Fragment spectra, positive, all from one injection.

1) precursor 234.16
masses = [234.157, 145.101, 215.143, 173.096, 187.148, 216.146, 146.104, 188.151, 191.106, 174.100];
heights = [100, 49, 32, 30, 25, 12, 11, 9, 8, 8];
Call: No confident match or formula. Elutes at 3.5 min.

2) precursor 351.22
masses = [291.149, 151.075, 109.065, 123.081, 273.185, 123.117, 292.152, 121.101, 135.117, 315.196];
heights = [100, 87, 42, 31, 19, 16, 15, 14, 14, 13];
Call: Not annotated. Elutes at 3.5 min.

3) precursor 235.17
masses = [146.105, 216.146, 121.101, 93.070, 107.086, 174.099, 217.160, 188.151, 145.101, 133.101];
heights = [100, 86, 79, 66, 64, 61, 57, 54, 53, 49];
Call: Fragments with one fitting formula: 107.086 C8H11+, 93.070 C7H9+. Elutes at 3.5 min.

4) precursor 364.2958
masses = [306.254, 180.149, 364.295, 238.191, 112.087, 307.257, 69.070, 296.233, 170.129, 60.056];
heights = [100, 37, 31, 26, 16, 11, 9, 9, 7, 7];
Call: Fragments with one fitting formula: 170.129 C8H16N3O+, 69.070 C5H9+. Elutes at 3.5 min.

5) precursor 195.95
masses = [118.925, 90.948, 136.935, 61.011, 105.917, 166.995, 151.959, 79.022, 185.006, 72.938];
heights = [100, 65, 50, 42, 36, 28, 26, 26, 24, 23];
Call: Likely inorganic or metal-containing ion. Elutes at 3.5 min.

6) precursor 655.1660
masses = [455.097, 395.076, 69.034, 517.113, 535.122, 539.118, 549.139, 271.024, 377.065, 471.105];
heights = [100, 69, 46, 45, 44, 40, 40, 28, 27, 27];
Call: No annotation. Elutes at 3.5 min.

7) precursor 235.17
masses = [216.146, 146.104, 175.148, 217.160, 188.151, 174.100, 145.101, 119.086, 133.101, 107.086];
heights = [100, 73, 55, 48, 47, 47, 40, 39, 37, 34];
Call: Fragments with one fitting formula: 119.086 C9H11+, 107.086 C8H11+. Elutes at 3.5 min.

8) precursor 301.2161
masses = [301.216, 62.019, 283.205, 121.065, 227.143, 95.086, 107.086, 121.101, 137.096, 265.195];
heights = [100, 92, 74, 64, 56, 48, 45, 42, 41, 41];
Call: Fragments with one fitting formula: 107.086 C8H11+, 95.086 C7H11+. Elutes at 3.5 min.

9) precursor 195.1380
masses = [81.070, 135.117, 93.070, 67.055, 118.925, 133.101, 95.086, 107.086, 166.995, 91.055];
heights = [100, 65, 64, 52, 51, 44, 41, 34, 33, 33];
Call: Fragments with one fitting formula: 107.086 C8H11+, 95.086 C7H11+, 93.070 C7H9+, 91.055 C7H7+, 81.070 C6H9+, 67.055 C5H7+. Possible markers: 91.055 (benzyl or tropylium). Elutes at 3.5 min.

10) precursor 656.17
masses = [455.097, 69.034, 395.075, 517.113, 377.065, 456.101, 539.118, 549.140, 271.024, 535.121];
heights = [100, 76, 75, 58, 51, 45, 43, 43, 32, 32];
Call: Likely formula C32H30O15 ([M+H]+, ion C32H31O15+). The selected precursor is its M+1 isotope peak. Elutes at 3.6 min.

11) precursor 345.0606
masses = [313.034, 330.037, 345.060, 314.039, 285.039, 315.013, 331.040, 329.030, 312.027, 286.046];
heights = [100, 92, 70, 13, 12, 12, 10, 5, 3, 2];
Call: Unknown. Elutes at 3.6 min.

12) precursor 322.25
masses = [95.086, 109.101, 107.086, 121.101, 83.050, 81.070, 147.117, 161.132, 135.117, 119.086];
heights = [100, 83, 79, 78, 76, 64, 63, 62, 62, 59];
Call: Fragments with one fitting formula: 119.086 C9H11+, 109.101 C8H13+, 107.086 C8H11+, 95.086 C7H11+, 81.070 C6H9+. Elutes at 3.6 min.

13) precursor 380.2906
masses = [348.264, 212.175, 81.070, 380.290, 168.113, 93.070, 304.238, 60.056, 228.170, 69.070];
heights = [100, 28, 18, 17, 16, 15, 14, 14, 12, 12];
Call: Fragments with one fitting formula: 93.070 C7H9+, 81.070 C6H9+, 69.070 C5H9+. Elutes at 3.6 min.

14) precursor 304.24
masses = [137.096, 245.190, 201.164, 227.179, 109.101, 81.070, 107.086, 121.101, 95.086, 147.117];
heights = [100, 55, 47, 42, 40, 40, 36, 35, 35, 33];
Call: Fragments with one fitting formula: 109.101 C8H13+, 107.086 C8H11+, 95.086 C7H11+, 81.070 C6H9+. Elutes at 3.6 min.

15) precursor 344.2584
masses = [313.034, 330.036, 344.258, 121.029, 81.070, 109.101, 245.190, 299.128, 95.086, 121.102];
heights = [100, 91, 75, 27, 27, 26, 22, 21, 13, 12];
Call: Fragments with one fitting formula: 109.101 C8H13+, 95.086 C7H11+, 81.070 C6H9+. Elutes at 3.7 min.

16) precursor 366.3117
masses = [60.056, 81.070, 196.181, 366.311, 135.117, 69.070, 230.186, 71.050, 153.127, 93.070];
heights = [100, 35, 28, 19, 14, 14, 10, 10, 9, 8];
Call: Fragments with one fitting formula: 93.070 C7H9+, 81.070 C6H9+, 69.070 C5H9+. Elutes at 3.7 min.

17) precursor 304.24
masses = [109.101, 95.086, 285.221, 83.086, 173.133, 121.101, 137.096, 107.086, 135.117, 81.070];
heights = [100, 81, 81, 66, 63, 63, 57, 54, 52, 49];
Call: Fragments with one fitting formula: 173.133 C13H17+, 109.101 C8H13+, 107.086 C8H11+, 95.086 C7H11+, 83.086 C6H11+, 81.070 C6H9+. Elutes at 3.7 min.

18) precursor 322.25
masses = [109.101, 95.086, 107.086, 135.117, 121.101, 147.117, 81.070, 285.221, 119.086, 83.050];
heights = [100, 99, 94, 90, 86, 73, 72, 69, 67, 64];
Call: Fragments with one fitting formula: 119.086 C9H11+, 109.101 C8H13+, 107.086 C8H11+, 95.086 C7H11+, 81.070 C6H9+. Elutes at 3.7 min.

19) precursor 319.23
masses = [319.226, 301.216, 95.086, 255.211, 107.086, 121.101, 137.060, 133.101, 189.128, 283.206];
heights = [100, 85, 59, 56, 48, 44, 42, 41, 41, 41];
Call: Fragments with one fitting formula: 107.086 C8H11+, 95.086 C7H11+. Elutes at 3.7 min.

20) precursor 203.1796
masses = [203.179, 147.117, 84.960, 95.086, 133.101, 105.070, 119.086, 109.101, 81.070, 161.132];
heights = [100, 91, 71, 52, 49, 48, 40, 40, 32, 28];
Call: Fragments with one fitting formula: 119.086 C9H11+, 109.101 C8H13+, 105.070 C8H9+, 95.086 C7H11+, 81.070 C6H9+. Elutes at 3.7 min.

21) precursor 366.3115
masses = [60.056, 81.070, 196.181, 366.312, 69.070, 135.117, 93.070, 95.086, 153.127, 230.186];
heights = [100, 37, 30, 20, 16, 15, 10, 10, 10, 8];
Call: Fragments with one fitting formula: 95.086 C7H11+, 93.070 C7H9+, 81.070 C6H9+, 69.070 C5H9+. Elutes at 3.8 min.

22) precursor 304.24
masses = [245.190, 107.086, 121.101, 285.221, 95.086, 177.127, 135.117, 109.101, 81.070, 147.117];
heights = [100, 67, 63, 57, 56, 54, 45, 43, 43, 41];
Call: Fragments with one fitting formula: 109.101 C8H13+, 107.086 C8H11+, 95.086 C7H11+, 81.070 C6H9+. Elutes at 3.8 min.

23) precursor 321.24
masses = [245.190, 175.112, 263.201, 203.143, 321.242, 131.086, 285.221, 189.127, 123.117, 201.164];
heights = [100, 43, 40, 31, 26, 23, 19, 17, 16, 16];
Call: No confident match or formula. Elutes at 3.8 min.

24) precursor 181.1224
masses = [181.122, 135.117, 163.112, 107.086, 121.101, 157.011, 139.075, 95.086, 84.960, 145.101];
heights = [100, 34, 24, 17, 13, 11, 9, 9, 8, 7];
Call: Fragments with one fitting formula: 107.086 C8H11+, 95.086 C7H11+. Elutes at 3.8 min.

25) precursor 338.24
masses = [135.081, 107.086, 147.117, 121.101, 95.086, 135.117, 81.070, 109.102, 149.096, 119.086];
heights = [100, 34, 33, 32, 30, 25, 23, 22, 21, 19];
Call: Tentative composition C20H33O4+. The selected precursor is its M+1 isotope peak. Elutes at 3.8 min.

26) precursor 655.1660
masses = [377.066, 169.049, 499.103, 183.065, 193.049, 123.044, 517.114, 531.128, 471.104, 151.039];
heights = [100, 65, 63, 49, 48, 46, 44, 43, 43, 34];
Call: No annotation. Elutes at 3.8 min.

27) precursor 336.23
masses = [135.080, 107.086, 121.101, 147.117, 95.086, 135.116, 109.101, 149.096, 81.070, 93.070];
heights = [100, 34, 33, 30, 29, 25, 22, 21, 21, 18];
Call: Fragments with one fitting formula: 109.101 C8H13+, 107.086 C8H11+, 95.086 C7H11+, 93.070 C7H9+, 81.070 C6H9+. Elutes at 3.8 min.

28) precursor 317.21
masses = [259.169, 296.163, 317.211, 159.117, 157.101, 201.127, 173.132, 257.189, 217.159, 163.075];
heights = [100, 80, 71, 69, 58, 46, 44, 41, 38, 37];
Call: No annotation. Elutes at 3.9 min.

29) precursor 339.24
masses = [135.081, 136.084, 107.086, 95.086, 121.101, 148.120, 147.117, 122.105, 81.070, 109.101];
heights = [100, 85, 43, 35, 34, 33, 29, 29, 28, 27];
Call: Fragments with one fitting formula: 109.101 C8H13+, 107.086 C8H11+, 95.086 C7H11+, 81.070 C6H9+. Elutes at 3.9 min.

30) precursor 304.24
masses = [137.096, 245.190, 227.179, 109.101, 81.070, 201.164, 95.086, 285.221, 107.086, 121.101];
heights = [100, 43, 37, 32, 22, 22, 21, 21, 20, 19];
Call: Fragments with one fitting formula: 109.101 C8H13+, 107.086 C8H11+, 95.086 C7H11+, 81.070 C6H9+. Elutes at 3.9 min.

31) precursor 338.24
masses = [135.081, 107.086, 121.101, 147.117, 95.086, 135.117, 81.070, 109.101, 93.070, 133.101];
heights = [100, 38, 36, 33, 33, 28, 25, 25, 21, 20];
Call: Tentative composition C20H33O4+. The selected precursor is its M+1 isotope peak. Elutes at 3.9 min.

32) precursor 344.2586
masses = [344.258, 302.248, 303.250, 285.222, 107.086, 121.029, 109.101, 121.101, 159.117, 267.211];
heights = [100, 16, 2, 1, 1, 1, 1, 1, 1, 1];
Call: Fragments with one fitting formula: 109.101 C8H13+, 107.086 C8H11+. Elutes at 3.9 min.

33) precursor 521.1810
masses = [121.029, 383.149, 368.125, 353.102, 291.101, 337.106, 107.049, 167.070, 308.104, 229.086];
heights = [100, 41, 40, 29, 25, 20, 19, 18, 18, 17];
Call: Unknown. Elutes at 3.9 min.

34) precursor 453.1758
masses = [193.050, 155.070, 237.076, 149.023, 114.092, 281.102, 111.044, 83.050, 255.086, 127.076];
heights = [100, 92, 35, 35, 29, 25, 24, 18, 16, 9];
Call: Unknown. Elutes at 3.9 min.

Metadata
Species: Euphorbiaceae
Mass spectrometer: Q-Exactive Plus
Preparation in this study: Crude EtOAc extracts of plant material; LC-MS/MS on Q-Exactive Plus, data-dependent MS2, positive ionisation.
This injection: method: Q-Exactive Plus, ddMS2, positive mode; setting: New Caledonia; material: plant crude extract; extract: ethyl acetate
Data set: New Caledonian Euphorbiaceae part2
